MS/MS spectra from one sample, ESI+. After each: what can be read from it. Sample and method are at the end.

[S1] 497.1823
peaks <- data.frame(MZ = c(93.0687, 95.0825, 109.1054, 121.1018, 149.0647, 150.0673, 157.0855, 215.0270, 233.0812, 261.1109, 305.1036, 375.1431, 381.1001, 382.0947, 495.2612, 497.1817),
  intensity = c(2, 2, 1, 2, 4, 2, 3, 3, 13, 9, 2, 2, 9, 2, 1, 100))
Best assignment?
C25H30NaO9+; most likely C25H30O9 as [M+Na]+. No structure assigned. Class: Benzene and substituted derivatives. Elutes at 5.6 min.

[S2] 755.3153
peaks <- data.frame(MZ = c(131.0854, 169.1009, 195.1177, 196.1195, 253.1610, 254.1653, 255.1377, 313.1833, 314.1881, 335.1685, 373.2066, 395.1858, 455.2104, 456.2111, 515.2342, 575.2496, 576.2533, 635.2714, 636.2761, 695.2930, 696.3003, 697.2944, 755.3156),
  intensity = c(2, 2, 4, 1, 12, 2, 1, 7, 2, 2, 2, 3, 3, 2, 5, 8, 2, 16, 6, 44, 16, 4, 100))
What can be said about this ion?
Mass differences fit C2H4O2 to 695.2930, C6H12O6 to 575.2496. Tentative composition C34H52NaO17+. Elutes at 5.5 min.

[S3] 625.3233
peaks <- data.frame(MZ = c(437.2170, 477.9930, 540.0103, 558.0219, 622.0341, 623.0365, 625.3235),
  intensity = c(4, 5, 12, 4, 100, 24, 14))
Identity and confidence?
Tentative composition C30H50NaO12+. A better scan would help confirm this. Much of the strong signal is not assigned to this ion. Elutes at 5.8 min.

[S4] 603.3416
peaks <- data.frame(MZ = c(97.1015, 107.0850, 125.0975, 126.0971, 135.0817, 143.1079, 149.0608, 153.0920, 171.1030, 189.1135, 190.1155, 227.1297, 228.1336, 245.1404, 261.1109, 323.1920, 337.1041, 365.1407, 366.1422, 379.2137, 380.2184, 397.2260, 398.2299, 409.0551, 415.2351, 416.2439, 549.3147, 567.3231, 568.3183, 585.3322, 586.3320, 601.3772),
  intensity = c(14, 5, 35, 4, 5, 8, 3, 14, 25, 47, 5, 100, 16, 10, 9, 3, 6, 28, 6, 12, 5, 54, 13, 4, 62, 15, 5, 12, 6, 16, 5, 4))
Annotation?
Mass differences fit H2O to 585.3322, 2 H2O to 567.3231. Tentative composition C30H51O12+. Another ion of the same compound would help confirm this. Elutes at 5.8 min.

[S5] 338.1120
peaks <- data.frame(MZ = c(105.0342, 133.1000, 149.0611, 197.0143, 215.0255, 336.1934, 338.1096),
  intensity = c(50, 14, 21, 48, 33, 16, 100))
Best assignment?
Tentative composition C18H18NaO5+. The selected precursor is its M+1 isotope peak. Elutes at 5.3 min.

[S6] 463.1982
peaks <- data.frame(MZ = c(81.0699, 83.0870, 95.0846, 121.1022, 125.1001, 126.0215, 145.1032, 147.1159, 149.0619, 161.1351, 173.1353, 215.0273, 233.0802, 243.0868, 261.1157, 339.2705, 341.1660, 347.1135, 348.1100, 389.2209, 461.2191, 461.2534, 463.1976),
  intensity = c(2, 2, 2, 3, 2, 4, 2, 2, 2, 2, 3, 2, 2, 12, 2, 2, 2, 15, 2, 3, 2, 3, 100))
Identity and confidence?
Tentative composition C22H32NaO9+. A better scan would help confirm this. Elutes at 5.4 min.

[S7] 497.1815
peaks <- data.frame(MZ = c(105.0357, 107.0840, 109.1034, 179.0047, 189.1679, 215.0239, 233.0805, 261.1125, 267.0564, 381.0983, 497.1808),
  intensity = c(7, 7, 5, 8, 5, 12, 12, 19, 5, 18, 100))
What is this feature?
C25H30NaO9+; most likely C25H30O9 as [M+Na]+. No structure assigned. A better scan would help confirm this. Elutes at 5.6 min.

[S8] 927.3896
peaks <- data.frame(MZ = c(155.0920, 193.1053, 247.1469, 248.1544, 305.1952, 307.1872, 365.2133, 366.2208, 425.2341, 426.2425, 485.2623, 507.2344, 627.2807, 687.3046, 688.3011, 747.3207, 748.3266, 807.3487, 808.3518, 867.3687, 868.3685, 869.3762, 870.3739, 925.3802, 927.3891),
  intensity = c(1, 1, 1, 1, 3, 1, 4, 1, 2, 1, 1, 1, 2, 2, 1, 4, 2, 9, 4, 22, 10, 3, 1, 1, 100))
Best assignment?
Mass differences fit C2H4O2 to 867.3687, C6H12O6 to 747.3207. No confident formula. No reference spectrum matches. Elutes at 5.9 min.

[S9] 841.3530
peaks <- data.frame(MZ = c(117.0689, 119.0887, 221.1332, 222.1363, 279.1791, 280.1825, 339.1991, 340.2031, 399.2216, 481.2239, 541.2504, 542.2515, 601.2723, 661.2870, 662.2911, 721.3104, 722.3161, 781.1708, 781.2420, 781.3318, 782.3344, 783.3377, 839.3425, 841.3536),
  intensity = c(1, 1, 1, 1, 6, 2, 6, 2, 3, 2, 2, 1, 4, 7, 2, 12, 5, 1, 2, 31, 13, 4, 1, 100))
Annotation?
Mass differences fit C2H4O2 to 781.3318, C6H12O6 to 661.2870. No confident formula. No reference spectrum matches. Elutes at 5.7 min.

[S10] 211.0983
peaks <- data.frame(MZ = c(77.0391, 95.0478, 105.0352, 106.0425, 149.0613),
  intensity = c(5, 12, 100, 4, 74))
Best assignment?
[M+H]+ of C11H14O4, probably 2-(2-Hydroxyethoxy)ethyl benzoate, O=C(OCCOCCO)c1ccccc1. Elutes at 5.5 min.
Possible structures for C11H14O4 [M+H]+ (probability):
  0.75 2-(2-Hydroxyethoxy)ethyl benzoate, O=C(OCCOCCO)c1ccccc1
  0.25 none of these

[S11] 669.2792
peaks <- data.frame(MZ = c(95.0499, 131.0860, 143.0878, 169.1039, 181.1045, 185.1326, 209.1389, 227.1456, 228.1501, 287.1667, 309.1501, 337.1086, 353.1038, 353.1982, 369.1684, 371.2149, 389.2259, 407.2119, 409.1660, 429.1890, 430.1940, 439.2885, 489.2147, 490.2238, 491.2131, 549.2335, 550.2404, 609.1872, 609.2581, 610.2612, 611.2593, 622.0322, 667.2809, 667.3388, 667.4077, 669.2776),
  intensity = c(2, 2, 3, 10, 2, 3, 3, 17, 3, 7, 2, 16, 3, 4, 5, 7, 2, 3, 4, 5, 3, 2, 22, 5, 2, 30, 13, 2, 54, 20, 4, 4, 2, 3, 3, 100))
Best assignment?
Mass differences fit C2H4O2 to 609.2581, C6H12O6 to 489.2147. C30H46NaO15+; most likely C30H46O15 as [M+Na]+. No structure assigned. A better scan would help confirm this. Elutes at 5.4 min.

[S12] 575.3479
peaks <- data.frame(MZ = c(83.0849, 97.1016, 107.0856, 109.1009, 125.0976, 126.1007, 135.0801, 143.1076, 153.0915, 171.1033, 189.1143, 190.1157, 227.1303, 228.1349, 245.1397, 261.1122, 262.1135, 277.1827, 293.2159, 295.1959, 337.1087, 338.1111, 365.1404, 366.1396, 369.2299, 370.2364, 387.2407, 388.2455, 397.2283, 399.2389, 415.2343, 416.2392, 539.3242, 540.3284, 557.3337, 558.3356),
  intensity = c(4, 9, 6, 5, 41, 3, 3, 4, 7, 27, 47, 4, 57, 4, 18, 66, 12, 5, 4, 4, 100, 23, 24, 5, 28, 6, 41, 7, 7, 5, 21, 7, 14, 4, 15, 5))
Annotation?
Mass differences fit H2O to 557.3337, 2 H2O to 539.3242. Tentative composition C29H51O11+. Elutes at 5.7 min.

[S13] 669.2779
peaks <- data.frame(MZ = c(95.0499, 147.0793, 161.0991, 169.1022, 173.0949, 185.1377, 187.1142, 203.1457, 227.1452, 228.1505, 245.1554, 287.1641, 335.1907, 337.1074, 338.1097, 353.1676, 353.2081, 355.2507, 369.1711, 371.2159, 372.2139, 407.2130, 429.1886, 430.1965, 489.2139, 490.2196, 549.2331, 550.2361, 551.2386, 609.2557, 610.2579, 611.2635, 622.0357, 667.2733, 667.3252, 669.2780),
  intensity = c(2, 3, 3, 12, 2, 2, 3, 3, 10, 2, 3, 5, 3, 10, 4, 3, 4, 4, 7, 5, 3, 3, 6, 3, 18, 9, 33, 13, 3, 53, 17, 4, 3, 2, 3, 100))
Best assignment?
Mass differences fit C2H4O2 to 609.2557, C6H12O6 to 489.2139. C30H46NaO15+; most likely C30H46O15 as [M+Na]+. No structure assigned. A better scan would help confirm this. Elutes at 5.4 min.

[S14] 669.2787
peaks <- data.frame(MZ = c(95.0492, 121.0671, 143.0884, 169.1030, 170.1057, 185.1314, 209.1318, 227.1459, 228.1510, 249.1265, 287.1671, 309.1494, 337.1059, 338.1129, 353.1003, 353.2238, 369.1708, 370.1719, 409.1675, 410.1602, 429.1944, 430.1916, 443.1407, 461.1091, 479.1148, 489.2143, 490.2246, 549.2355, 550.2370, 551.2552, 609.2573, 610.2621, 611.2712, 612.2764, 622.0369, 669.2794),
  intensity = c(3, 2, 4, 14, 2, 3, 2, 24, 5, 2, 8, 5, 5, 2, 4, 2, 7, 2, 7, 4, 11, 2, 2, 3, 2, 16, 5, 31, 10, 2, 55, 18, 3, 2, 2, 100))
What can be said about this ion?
Mass differences fit C2H4O2 to 609.2573, C6H12O6 to 489.2143. Tentative composition C30H46NaO15+. Elutes at 5.3 min.

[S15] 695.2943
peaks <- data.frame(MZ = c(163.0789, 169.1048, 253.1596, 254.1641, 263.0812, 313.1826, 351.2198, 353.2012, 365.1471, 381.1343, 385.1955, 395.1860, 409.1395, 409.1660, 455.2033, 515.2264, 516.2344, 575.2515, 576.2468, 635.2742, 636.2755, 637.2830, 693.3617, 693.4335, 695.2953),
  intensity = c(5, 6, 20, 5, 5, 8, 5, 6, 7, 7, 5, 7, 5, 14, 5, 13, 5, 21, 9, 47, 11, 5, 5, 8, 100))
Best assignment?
Mass differences fit C2H4O2 to 635.2742, C6H12O6 to 515.2264. C32H48NaO15+; most likely C32H48O15 as [M+Na]+. No structure assigned. A better scan would help confirm this. Elutes at 5.5 min.

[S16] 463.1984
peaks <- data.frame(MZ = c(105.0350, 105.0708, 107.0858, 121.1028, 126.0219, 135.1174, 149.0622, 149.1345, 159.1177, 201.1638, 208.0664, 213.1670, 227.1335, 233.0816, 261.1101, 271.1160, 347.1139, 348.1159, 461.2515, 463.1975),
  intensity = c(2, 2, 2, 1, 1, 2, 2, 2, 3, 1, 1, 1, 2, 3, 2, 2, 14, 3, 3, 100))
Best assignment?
C22H32NaO9+; most likely C22H32O9 as [M+Na]+. No structure assigned. Elutes at 5.3 min.

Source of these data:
Organism: Homo sapiens
Mass spectrometer: maXis
Preparation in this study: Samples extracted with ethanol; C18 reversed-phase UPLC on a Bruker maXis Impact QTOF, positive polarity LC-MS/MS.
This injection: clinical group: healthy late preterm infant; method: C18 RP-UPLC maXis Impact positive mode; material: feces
